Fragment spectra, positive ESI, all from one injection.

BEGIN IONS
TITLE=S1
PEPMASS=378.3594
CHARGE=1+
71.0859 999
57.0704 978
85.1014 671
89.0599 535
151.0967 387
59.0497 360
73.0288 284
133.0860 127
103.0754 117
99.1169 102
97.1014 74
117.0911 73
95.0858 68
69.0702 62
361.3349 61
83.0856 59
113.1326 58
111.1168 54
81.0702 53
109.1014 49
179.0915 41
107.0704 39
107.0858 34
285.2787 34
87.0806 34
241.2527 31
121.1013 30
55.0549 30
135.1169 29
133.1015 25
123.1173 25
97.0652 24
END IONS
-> [M+NH4]+ of C21H44O4; a weak lead is 2-[2-(2-pentadecoxyethoxy)ethoxy]ethanol, CCCCCCCCCCCCCCCOCCOCCOCCO or something close to it. (p = 0.51). Elutes at 351 s.
Candidates for C21H44O4 [M+NH4]+, with the chance of each: 2-[2-(2-pentadecoxyethoxy)ethoxy]ethanol, CCCCCCCCCCCCCCCOCCOCCOCCO 0.29; something else 0.71
Peak formulas, by exact mass: 57.0704 C4H9+; 59.0497 C3H7O+; 69.0702 C5H9+; 71.0859 C5H11+; 73.0288 C3H5O2+; 81.0702 C6H9+; 83.0856 C6H11+; 85.1014 C6H13+; 95.0858 C7H11+; 97.1014 C7H13+; 99.1169 C7H15+; 103.0754 C5H11O2+; 109.1014 C8H13+; 111.1168 C8H15+; 113.1326 C8H17+; 117.0911 C6H13O2+; 151.0967 C6H15O4+

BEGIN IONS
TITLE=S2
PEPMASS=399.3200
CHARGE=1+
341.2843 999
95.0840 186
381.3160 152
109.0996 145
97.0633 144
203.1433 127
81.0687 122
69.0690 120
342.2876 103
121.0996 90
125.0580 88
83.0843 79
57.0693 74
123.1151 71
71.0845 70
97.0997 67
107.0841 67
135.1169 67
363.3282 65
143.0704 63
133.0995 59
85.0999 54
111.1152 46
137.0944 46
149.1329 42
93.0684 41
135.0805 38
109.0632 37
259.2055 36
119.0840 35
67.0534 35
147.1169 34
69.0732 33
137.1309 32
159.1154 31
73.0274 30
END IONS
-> Ion formula probably C22H43N2O4+. This spectrum alone may not be enough to confirm it. Much of the strong signal is not assigned to this ion. Elutes at 346 s.

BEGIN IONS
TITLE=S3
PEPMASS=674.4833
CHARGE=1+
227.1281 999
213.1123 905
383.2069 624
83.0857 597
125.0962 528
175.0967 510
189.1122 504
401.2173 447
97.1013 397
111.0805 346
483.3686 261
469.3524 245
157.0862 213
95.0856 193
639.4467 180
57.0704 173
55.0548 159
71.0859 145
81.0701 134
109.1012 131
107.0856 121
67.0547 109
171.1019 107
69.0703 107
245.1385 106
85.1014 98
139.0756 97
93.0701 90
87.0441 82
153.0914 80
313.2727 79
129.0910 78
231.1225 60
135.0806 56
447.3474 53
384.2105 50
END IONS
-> Ion formula probably C36H68NO10+. Elutes at 350 s.
Peak formulas, by exact mass: 55.0548 C4H7+; 57.0704 C4H9+; 67.0547 C5H7+; 69.0703 C5H9+; 71.0859 C5H11+; 81.0701 C6H9+; 83.0857 C6H11+; 85.1014 C6H13+; 87.0441 C4H7O2+; 93.0701 C7H9+; 95.0856 C7H11+; 97.1013 C7H13+; 107.0856 C8H11+; 109.1012 C8H13+; 111.0805 C7H11O+; 129.0910 C7H13O2+; 135.0806 C9H11O+; 139.0756 C8H11O2+; 153.0914 C9H13O2+; 157.0862 C8H13O3+; 171.1019 C9H15O3+; 175.0967 C8H15O4+; 189.1122 C9H17O4+; 213.1123 C11H17O4+; 227.1281 C12H19O4+; 231.1225 C11H19O5+; 245.1385 C12H21O5+; 313.2727 C19H37O3+; 401.2173 C20H33O8+; 469.3524 C27H49O6+; 483.3686 C28H51O6+; 639.4467 C36H63O9+ (H2O + NH3 lost)

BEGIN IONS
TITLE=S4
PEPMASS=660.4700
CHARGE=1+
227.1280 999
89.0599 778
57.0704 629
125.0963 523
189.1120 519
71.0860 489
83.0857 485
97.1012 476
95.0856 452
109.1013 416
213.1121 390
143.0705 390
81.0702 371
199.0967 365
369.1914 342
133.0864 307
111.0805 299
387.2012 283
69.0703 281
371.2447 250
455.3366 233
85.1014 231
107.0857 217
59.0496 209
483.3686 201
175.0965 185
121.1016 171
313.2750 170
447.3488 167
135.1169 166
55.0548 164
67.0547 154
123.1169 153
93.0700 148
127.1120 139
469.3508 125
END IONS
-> Ion formula probably C35H66NO10+. Elutes at 350 s.
Peak formulas, by exact mass: 55.0548 C4H7+; 57.0704 C4H9+; 59.0496 C3H7O+; 67.0547 C5H7+; 69.0703 C5H9+; 71.0860 C5H11+; 81.0702 C6H9+; 83.0857 C6H11+; 85.1014 C6H13+; 93.0700 C7H9+; 95.0856 C7H11+; 97.1012 C7H13+; 107.0857 C8H11+; 109.1013 C8H13+; 111.0805 C7H11O+; 123.1169 C9H15+; 127.1120 C8H15O+; 135.1169 C10H15+; 143.0705 C7H11O3+; 175.0965 C8H15O4+; 189.1120 C9H17O4+; 199.0967 C10H15O4+; 213.1121 C11H17O4+; 227.1280 C12H19O4+; 313.2750 C19H37O3+; 371.2447 C20H35O6+; 387.2012 C19H31O8+; 455.3366 C26H47O6+; 469.3508 C27H49O6+; 483.3686 C28H51O6+

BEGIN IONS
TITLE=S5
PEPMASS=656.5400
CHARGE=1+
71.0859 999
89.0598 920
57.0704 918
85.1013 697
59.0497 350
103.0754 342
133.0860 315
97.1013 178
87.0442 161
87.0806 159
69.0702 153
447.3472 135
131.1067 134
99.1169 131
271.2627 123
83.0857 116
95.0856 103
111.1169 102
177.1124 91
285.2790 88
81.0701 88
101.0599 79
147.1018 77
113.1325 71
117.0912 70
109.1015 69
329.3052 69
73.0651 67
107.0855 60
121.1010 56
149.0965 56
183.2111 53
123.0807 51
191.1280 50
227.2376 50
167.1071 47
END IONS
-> By mass alone: 149.0965 C10H13O+, 147.1018 C7H15O3+, 117.0912 C6H13O2+, 113.1325 C8H17+, 111.1169 C8H15+, 109.1015 C8H13+, 107.0855 C8H11+, 99.1169 C7H15+, 97.1013 C7H13+, 95.0856 C7H11+, 89.0598 C4H9O2+, 87.0442 C4H7O2+, 85.1013 C6H13+, 83.0857 C6H11+, 81.0701 C6H9+, 73.0651 C4H9O+, 71.0859 C5H11+, 69.0702 C5H9+, 59.0497 C3H7O+, 57.0704 C4H9+. Elutes at 349 s.

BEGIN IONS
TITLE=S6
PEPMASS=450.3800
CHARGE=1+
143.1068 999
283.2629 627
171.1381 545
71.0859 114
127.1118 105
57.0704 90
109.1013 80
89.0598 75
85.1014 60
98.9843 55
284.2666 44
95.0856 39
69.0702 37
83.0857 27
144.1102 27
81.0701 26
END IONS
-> Ion formula probably C24H52NO6+. (p = 0.59). Elutes at 347 s.
Candidates for C24H48O6 [M+NH4]+, with the chance of each: 2-[2-[2-(2-decoxyethoxy)ethoxy]ethoxy]ethyl hexanoate, CCCCCCCCCCOCCOCCOCCOCCOC(=O)CCCCC 0.38; something else 0.62
Peak formulas, by exact mass: 57.0704 C4H9+; 71.0859 C5H11+; 85.1014 C6H13+; 109.1013 C8H13+; 127.1118 C8H15O+; 143.1068 C8H15O2+; 171.1381 C10H19O2+

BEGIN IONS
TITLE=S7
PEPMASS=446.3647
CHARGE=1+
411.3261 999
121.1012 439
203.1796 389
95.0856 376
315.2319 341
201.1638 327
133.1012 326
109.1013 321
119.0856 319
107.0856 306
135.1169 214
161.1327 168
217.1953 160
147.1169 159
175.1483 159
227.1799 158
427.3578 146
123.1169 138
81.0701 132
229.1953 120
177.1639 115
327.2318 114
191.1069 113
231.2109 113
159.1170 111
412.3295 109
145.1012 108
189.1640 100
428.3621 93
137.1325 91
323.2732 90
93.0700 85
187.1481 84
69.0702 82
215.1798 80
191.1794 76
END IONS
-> Ranked ion formulas (unconfirmed): C28H48NO3+ (96% of fragment height). Mass differences fit H2O + NH3 to 411.3261. By mass alone: 161.1327 C12H17+, 159.1170 C12H15+, 147.1169 C11H15+, 145.1012 C11H13+, 137.1325 C10H17+, 135.1169 C10H15+, 123.1169 C9H15+, 119.0856 C9H11+, 109.1013 C8H13+, 107.0856 C8H11+, 95.0856 C7H11+, 93.0700 C7H9+, 81.0701 C6H9+, 69.0702 C5H9+. Elutes at 348 s.

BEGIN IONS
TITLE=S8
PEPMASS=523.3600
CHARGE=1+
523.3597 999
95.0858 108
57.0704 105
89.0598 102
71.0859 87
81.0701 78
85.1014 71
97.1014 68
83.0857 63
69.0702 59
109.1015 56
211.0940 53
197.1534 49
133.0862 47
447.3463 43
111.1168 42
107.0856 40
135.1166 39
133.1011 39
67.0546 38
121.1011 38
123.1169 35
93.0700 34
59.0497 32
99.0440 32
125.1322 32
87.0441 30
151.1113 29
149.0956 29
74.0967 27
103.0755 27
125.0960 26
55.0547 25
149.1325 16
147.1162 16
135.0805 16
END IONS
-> Ion formula probably C28H52NaO7+. Elutes at 348 s.
Peak formulas, by exact mass: 55.0547 C4H7+; 57.0704 C4H9+; 59.0497 C3H7O+; 67.0546 C5H7+; 69.0702 C5H9+; 71.0859 C5H11+; 81.0701 C6H9+; 83.0857 C6H11+; 85.1014 C6H13+; 87.0441 C4H7O2+; 93.0700 C7H9+; 95.0858 C7H11+; 97.1014 C7H13+; 99.0440 C5H7O2+; 103.0755 C5H11O2+; 107.0856 C8H11+; 109.1015 C8H13+; 111.1168 C8H15+; 123.1169 C9H15+; 125.1322 C9H17+; 135.0805 C9H11O+; 135.1166 C10H15+; 147.1162 C11H15+; 149.0956 C10H13O+; 149.1325 C11H17+; 151.1113 C10H15O+; 197.1534 C12H21O2+; 211.0940 C9H16NaO4+; 523.3597 precursor

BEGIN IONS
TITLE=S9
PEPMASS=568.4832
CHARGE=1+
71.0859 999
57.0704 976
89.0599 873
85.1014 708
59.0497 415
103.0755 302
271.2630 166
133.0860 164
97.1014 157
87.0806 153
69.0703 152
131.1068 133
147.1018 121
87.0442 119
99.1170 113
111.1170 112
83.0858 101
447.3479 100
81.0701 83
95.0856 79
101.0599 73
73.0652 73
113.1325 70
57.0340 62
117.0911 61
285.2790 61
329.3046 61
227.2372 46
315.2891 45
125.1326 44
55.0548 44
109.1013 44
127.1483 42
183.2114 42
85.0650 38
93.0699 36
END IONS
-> By mass alone: 147.1018 C7H15O3+, 113.1325 C8H17+, 111.1170 C8H15+, 99.1170 C7H15+, 97.1014 C7H13+, 95.0856 C7H11+, 89.0599 C4H9O2+, 87.0442 C4H7O2+, 85.1014 C6H13+, 83.0858 C6H11+, 81.0701 C6H9+, 73.0652 C4H9O+, 71.0859 C5H11+, 69.0703 C5H9+, 59.0497 C3H7O+, 57.0704 C4H9+, 57.0340 C3H5O+. Elutes at 350 s.

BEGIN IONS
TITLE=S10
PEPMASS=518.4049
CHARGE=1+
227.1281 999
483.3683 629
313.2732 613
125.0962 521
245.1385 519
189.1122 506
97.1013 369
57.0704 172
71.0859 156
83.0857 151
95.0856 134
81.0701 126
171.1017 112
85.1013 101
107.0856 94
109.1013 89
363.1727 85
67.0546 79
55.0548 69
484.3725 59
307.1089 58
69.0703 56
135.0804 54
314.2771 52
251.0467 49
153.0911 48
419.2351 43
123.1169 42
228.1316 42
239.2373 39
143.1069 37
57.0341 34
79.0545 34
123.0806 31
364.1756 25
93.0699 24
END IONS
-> Ion formula probably C28H56NO7+. Elutes at 348 s.
Peak formulas, by exact mass: 55.0548 C4H7+; 57.0704 C4H9+; 67.0546 C5H7+; 69.0703 C5H9+; 71.0859 C5H11+; 81.0701 C6H9+; 83.0857 C6H11+; 85.1013 C6H13+; 95.0856 C7H11+; 97.1013 C7H13+; 107.0856 C8H11+; 109.1013 C8H13+; 123.1169 C9H15+; 135.0804 C9H11O+; 153.0911 C9H13O2+; 171.1017 C9H15O3+; 189.1122 C9H17O4+; 227.1281 C12H19O4+; 245.1385 C12H21O5+; 313.2732 C19H37O3+; 483.3683 C28H51O6+ (H2O + NH3 lost)

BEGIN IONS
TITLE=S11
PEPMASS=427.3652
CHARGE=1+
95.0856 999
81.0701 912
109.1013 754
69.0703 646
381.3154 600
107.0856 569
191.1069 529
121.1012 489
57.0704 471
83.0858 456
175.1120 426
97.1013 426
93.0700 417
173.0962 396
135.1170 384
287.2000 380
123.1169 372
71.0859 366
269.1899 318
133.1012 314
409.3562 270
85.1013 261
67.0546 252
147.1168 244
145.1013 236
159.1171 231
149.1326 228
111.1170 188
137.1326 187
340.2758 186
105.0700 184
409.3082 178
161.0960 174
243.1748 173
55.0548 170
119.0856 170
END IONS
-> Ranked ion formulas (unconfirmed): C23H47N4O3+ (86% of fragment height). Mass differences fit H2O to 409.3562. By mass alone: 159.1171 C12H15+, 149.1326 C11H17+, 147.1168 C11H15+, 145.1013 C11H13+, 137.1326 C10H17+, 135.1170 C10H15+, 123.1169 C9H15+, 119.0856 C9H11+, 111.1170 C8H15+, 109.1013 C8H13+, 107.0856 C8H11+, 105.0700 C8H9+, 97.1013 C7H13+, 95.0856 C7H11+, 93.0700 C7H9+, 85.1013 C6H13+, 83.0858 C6H11+, 81.0701 C6H9+, 71.0859 C5H11+, 69.0703 C5H9+, 67.0546 C5H7+, 57.0704 C4H9+, 55.0548 C4H7+. Elutes at 346 s.

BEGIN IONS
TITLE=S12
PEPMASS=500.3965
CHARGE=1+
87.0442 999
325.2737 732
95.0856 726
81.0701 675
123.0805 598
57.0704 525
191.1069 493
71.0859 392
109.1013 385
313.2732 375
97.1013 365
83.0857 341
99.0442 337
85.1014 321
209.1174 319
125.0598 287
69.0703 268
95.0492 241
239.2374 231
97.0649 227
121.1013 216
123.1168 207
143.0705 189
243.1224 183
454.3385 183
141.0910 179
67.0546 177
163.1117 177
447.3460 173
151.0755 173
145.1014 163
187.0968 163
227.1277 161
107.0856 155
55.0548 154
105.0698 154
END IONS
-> [M+NH4]+ of C28H50O6; a weak lead is CCCCCCCCCCCCc1ccc(OCCOCCOCCOCCOCCO)cc1 or something close to it. This scan alone may not settle the call. (p = 0.51). Elutes at 346 s.
Candidates for C28H50O6 [M+NH4]+, with the chance of each: CCCCCCCCCCCCc1ccc(OCCOCCOCCOCCOCCO)cc1 0.51; something else 0.49
Peak formulas, by exact mass: 55.0548 C4H7+; 57.0704 C4H9+; 67.0546 C5H7+; 69.0703 C5H9+; 71.0859 C5H11+; 81.0701 C6H9+; 83.0857 C6H11+; 85.1014 C6H13+; 87.0442 C4H7O2+; 95.0492 C6H7O+; 95.0856 C7H11+; 97.0649 C6H9O+; 97.1013 C7H13+; 99.0442 C5H7O2+; 105.0698 C8H9+; 107.0856 C8H11+; 109.1013 C8H13+; 123.1168 C9H15+; 125.0598 C7H9O2+; 141.0910 C8H13O2+; 143.0705 C7H11O3+; 145.1014 C11H13+; 151.0755 C9H11O2+; 163.1117 C11H15O+; 187.0968 C9H15O4+; 191.1069 C12H15O2+; 209.1174 C12H17O3+; 227.1277 C12H19O4+; 239.2374 C16H31O+; 243.1224 C12H19O5+; 313.2732 C19H37O3+; 325.2737 C20H37O3+; 447.3460 C28H47O4+ (2 H2O + NH3 lost)

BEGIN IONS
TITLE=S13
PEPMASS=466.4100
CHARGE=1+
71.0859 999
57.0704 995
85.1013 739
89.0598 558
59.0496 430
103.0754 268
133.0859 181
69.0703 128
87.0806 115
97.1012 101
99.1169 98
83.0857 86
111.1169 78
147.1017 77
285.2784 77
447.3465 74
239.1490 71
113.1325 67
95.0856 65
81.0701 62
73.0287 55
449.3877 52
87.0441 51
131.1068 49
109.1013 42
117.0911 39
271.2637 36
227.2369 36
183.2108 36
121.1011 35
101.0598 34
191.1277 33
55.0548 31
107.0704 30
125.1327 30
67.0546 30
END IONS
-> [M+NH4]+ of C25H52O6; a weak lead is CCCCCCCCCCCCCCCOCCOCCOCCOCCOCCO or something close to it. Class: Organooxygen compounds. (p = 0.51). Elutes at 348 s.
Candidates for C25H52O6 [M+NH4]+, with the chance of each: CCCCCCCCCCCCCCCOCCOCCOCCOCCOCCO 0.13; CCCCCCCCCCCCCOCC(C)OCC(C)OCCOCCOCCO 0.05; something else 0.82
Peak formulas, by exact mass: 57.0704 C4H9+; 59.0496 C3H7O+; 69.0703 C5H9+; 71.0859 C5H11+; 73.0287 C3H5O2+; 81.0701 C6H9+; 83.0857 C6H11+; 85.1013 C6H13+; 87.0441 C4H7O2+; 87.0806 C5H11O+; 95.0856 C7H11+; 97.1012 C7H13+; 99.1169 C7H15+; 103.0754 C5H11O2+; 109.1013 C8H13+; 111.1169 C8H15+; 113.1325 C8H17+; 131.1068 C7H15O2+; 147.1017 C7H15O3+; 239.1490 C10H23O6+

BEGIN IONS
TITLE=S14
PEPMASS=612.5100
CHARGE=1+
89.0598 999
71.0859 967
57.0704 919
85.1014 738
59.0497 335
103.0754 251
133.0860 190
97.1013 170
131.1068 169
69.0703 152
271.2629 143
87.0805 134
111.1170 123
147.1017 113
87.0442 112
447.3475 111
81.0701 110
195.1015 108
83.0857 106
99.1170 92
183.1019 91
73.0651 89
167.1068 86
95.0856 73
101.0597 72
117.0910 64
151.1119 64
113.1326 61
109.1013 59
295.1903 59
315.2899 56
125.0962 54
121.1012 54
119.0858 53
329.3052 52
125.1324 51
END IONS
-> By mass alone: 125.1324 C9H17+, 119.0858 C9H11+, 113.1326 C8H17+, 111.1170 C8H15+, 109.1013 C8H13+, 99.1170 C7H15+, 97.1013 C7H13+, 95.0856 C7H11+, 89.0598 C4H9O2+, 87.0442 C4H7O2+, 85.1014 C6H13+, 83.0857 C6H11+, 81.0701 C6H9+, 73.0651 C4H9O+, 71.0859 C5H11+, 69.0703 C5H9+, 59.0497 C3H7O+, 57.0704 C4H9+. Elutes at 349 s.

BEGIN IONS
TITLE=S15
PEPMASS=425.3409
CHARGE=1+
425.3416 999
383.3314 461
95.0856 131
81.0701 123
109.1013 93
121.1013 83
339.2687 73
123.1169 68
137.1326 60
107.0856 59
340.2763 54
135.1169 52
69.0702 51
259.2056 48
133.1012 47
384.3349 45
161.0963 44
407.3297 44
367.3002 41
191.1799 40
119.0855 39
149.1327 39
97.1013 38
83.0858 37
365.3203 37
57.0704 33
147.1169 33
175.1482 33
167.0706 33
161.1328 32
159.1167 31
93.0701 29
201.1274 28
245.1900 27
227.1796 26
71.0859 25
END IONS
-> Composition C29H45O2+; not identified further. This scan alone may not settle the call. (p = 0.90). Elutes at 351 s.
Peak formulas, by exact mass: 57.0704 C4H9+; 69.0702 C5H9+; 71.0859 C5H11+; 81.0701 C6H9+; 83.0858 C6H11+; 93.0701 C7H9+; 95.0856 C7H11+; 97.1013 C7H13+; 107.0856 C8H11+; 109.1013 C8H13+; 119.0855 C9H11+; 123.1169 C9H15+; 135.1169 C10H15+; 137.1326 C10H17+; 147.1169 C11H15+; 149.1327 C11H17+; 159.1167 C12H15+; 161.0963 C11H13O+; 161.1328 C12H17+; 175.1482 C13H19+; 191.1799 C14H23+; 201.1274 C14H17O+; 227.1796 C17H23+; 245.1900 C17H25O+; 259.2056 C18H27O+; 339.2687 C24H35O+ (C5H10O lost); 340.2763 C24H36O+•; 365.3203 C27H41+ (C2H4O2 lost); 367.3002 C26H39O+ (C3H6O lost); 383.3314 C27H43O+ (C2H2O lost); 407.3297 C29H43O+ (H2O lost); 425.3416 precursor

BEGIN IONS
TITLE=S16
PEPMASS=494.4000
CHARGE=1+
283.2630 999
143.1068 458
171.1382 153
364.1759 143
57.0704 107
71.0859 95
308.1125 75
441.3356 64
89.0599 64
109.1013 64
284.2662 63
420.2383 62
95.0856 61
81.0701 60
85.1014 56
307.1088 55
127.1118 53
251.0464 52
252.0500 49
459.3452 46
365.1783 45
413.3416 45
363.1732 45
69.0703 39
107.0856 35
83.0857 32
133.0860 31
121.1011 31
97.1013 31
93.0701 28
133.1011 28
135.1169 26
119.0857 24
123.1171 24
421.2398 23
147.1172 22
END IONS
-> Ranked ion formulas (unconfirmed): C33H52NO2+ (64% of fragment height). By mass alone: 109.1013 C8H13+, 95.0856 C7H11+, 89.0599 C4H9O2+, 85.1014 C6H13+, 81.0701 C6H9+, 71.0859 C5H11+, 57.0704 C4H9+. Elutes at 347 s.

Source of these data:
Organism or sample type: Homo sapiens
MS platform: Q Exactive
Study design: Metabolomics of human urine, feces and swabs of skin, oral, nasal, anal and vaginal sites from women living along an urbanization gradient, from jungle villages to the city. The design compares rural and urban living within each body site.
Method: C18 positive ESI, Q Exactive
Material: anal region
Clinical group: healthy
Extract: ethanol-water (9:1)
Dataset: Amerindians UrbanizationGradient
